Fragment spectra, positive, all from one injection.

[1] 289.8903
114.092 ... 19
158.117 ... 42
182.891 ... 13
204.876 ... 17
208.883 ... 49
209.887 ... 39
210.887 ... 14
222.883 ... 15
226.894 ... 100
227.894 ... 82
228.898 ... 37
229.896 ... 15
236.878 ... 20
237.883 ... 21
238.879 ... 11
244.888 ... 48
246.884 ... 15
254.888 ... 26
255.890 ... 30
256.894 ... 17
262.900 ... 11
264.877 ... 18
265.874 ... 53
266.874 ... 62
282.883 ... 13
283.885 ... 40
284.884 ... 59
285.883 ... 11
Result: Likely inorganic or metal-containing ion. Retention 11.2 min.

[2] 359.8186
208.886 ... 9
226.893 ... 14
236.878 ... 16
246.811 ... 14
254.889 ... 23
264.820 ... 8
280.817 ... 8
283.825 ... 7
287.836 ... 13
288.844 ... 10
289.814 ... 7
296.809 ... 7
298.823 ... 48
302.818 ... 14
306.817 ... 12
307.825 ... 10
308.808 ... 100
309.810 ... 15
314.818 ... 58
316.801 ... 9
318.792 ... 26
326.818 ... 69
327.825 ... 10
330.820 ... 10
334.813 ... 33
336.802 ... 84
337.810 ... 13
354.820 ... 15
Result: Likely inorganic or metal-containing ion. Retention 11.2 min.

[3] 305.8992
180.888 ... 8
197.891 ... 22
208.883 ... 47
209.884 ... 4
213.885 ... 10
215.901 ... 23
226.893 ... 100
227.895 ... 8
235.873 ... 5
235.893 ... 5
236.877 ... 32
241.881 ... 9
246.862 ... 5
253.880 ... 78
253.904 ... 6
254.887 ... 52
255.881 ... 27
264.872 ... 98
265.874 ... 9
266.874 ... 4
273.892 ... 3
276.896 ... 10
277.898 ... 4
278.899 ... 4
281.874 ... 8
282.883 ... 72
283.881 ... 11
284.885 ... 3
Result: Likely inorganic or metal-containing ion. Retention 11.2 min.

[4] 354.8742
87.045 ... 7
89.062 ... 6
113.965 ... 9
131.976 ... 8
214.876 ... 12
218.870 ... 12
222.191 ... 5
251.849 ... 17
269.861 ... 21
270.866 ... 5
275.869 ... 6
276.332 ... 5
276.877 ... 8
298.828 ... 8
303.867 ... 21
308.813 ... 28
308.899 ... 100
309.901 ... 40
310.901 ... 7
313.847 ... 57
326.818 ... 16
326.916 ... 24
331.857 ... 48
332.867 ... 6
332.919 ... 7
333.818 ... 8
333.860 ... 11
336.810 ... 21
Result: Likely inorganic or metal-containing ion. Retention 11.3 min.

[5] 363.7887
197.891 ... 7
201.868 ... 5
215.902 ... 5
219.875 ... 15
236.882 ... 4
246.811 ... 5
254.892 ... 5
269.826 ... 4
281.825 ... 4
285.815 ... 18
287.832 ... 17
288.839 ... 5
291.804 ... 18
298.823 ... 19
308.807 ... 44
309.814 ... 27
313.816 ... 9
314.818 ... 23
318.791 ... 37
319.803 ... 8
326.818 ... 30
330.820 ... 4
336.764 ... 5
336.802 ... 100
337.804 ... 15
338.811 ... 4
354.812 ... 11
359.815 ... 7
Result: Likely inorganic or metal-containing ion. Retention 11.3 min.

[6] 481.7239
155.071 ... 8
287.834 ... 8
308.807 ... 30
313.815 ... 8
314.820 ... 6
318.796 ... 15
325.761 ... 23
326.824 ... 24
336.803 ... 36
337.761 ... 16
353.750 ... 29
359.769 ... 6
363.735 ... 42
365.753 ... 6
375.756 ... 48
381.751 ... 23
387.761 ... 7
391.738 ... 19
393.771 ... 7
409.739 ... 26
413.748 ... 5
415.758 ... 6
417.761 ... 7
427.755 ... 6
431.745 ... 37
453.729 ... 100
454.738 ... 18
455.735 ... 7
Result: Likely inorganic or metal-containing ion. Retention 11.3 min.

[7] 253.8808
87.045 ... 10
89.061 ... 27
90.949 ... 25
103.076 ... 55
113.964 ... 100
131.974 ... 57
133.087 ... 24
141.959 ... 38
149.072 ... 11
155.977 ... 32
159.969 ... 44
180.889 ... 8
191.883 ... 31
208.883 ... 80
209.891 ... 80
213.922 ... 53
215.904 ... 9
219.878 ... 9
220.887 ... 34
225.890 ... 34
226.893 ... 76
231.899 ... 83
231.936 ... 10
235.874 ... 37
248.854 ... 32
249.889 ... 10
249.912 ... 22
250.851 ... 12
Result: Likely inorganic or metal-containing ion. Retention 11.3 min.

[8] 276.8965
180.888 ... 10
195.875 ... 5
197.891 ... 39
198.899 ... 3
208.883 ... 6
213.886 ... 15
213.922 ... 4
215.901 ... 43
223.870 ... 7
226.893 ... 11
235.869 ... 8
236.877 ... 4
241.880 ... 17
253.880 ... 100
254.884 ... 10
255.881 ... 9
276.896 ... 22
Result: Likely inorganic or metal-containing ion. Retention 11.3 min.

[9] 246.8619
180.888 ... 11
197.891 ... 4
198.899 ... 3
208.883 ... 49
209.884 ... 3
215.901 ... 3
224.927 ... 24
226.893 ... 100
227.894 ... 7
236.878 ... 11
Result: Likely inorganic or metal-containing ion. Retention 11.3 min.

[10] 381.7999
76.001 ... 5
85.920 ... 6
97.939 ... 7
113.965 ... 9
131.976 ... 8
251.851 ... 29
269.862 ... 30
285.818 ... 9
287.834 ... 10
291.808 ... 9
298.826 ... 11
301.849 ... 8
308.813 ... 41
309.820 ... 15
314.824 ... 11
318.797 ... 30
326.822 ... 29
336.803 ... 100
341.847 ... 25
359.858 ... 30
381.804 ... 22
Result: Likely inorganic or metal-containing ion. Retention 11.3 min.

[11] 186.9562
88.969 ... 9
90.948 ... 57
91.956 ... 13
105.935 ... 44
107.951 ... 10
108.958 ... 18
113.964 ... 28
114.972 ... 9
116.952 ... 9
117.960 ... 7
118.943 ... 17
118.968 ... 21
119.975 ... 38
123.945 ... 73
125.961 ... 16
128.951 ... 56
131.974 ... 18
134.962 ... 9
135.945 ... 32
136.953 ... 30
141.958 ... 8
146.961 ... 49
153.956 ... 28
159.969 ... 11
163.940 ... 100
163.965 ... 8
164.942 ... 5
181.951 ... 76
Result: Likely inorganic or metal-containing ion. Retention 11.3 min.

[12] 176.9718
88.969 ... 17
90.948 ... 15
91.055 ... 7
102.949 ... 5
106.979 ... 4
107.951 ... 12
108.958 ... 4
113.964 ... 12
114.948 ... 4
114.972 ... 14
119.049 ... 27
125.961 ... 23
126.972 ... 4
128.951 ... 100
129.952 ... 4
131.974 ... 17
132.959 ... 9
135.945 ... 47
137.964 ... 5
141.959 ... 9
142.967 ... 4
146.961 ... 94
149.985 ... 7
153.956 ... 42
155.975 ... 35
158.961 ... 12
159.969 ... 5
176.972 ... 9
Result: Likely inorganic or metal-containing ion. Retention 11.3 min.

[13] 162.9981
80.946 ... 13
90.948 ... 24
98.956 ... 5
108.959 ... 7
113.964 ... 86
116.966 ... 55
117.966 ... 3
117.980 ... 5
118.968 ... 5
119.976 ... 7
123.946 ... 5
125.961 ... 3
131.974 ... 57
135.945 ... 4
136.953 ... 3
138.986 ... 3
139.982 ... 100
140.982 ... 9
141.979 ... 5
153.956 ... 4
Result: Likely inorganic or metal-containing ion. Retention 11.3 min.

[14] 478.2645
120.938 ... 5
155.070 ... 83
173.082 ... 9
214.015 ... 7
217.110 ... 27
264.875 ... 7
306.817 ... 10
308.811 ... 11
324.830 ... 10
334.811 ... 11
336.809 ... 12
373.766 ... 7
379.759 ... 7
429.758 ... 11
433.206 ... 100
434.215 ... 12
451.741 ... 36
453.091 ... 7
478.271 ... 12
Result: Losses from the precursor: C2H7N to 433.206. Small ions: 173.082 C8H13O4+. Retention 11.3 min.

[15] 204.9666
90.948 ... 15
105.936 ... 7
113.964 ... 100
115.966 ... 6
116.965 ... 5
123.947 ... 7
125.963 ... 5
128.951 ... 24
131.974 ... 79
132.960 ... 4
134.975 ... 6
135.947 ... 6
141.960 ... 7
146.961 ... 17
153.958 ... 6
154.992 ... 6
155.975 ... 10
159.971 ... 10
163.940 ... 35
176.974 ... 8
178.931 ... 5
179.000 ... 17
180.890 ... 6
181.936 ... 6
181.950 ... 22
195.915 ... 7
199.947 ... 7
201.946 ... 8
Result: Likely inorganic or metal-containing ion. Retention 11.3 min.

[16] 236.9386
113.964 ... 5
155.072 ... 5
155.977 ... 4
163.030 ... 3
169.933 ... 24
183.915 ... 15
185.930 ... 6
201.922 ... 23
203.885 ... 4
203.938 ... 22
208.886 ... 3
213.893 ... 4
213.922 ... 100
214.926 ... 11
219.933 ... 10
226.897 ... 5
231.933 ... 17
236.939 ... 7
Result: Likely inorganic or metal-containing ion. Retention 11.4 min.

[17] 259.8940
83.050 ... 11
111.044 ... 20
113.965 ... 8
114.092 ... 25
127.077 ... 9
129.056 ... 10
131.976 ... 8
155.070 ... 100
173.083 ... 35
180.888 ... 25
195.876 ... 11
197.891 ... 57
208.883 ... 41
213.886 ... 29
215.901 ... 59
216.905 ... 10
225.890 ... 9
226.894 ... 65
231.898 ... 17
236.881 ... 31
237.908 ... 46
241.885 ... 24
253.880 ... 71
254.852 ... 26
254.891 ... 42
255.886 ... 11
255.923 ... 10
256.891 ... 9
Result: Likely inorganic or metal-containing ion. Retention 11.4 min.

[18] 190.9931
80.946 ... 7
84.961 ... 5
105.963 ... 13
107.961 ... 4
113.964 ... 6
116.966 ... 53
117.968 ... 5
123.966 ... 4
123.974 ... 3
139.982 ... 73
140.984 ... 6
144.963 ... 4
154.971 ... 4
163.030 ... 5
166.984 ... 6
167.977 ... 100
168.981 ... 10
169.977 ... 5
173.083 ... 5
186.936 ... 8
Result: Likely inorganic or metal-containing ion. Retention 11.4 min.

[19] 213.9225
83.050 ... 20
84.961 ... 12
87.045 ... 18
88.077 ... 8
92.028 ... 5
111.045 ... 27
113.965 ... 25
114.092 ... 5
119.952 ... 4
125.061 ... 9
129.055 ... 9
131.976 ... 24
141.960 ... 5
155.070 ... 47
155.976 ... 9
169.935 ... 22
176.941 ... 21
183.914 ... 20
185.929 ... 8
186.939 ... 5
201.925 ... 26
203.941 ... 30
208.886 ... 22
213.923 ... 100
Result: Likely iron adduct ion: FeC5H3N2O2Cl+. Retention 11.5 min.

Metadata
Organism or sample type: Homo sapiens
Instrument: Q Exactive
Study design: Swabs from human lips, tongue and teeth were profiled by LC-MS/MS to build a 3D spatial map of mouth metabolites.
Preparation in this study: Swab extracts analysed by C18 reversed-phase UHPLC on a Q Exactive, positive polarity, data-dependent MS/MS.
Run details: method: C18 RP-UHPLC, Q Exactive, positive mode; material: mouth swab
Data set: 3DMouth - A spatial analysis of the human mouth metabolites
Keywords: Human, Swab, Mouth, Teeth
MassIVE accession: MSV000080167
